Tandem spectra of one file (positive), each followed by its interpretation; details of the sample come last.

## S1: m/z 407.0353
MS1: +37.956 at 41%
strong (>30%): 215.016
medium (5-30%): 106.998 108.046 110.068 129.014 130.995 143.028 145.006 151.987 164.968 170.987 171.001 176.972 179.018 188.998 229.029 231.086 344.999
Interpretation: By mass alone: 108.046 C6H6NO+. It comes off at 1.0 min. CE 15.

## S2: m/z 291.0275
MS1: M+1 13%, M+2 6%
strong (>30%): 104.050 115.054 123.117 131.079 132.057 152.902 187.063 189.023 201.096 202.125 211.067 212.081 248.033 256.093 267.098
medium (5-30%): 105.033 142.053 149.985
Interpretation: By mass alone: 104.050 C7H6N+. It comes off at 3.5 min. CE 15.

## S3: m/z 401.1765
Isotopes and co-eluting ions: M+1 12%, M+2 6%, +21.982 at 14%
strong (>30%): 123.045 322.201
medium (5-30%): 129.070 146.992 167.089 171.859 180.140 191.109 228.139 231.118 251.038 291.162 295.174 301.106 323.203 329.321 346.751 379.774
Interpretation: By mass alone: 129.070 C10H9+, 123.045 C7H7O2+. It comes off at 5.7 min. CE 15.

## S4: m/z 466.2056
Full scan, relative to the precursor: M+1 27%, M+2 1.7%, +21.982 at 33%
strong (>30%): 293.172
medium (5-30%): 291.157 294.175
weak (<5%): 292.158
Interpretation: Best ion formula, uncertain: C21H33NNaO9+. This ion alone may not settle the call. (p = 0.61). It comes off at 6.0 min. CE 15.
Peaks:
  293.172 = C15H26NaO4+

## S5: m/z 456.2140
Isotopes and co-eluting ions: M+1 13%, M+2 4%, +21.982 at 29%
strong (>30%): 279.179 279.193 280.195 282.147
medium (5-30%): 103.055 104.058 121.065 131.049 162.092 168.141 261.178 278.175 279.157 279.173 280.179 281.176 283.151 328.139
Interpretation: By mass alone: 103.055 C8H7+. Tentative formulas, best first: C24H30N3O6+ 0.10. It comes off at 6.1 min. CE 15.

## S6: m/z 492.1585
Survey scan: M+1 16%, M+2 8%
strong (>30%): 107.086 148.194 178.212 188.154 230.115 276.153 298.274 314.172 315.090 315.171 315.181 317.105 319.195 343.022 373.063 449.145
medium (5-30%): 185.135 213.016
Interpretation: By mass alone: 107.086 C8H11+. It comes off at 6.1 min. CE 15.

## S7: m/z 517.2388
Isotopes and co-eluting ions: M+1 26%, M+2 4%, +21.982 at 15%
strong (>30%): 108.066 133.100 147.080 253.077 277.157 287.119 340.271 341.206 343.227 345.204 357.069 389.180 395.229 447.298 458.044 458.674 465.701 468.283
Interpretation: Precursor loses C6H8O6 to 341.206. By mass alone: 108.066 C3H10NO3+. It comes off at 7.4 min. CE 15.

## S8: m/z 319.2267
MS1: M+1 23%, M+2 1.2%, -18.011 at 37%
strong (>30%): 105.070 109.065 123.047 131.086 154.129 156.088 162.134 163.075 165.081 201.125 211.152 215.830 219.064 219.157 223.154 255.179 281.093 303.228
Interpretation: Best ion formula, uncertain: C20H31O3+. Much of the strong signal is not assigned to this ion. It comes off at 7.4 min. CE 15.

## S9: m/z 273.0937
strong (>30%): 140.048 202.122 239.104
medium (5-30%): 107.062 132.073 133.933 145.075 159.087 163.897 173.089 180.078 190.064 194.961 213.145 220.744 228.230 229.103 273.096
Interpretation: No annotation. The spectrum may be mixed. It comes off at 9.8 min. CE 15.

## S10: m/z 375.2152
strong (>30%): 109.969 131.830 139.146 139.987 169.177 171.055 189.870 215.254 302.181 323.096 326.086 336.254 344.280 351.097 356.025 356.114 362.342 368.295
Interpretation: Not annotated. It comes off at 11.9 min. CE 15.

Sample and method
Acquired on: Waters SYNAPT G2-S
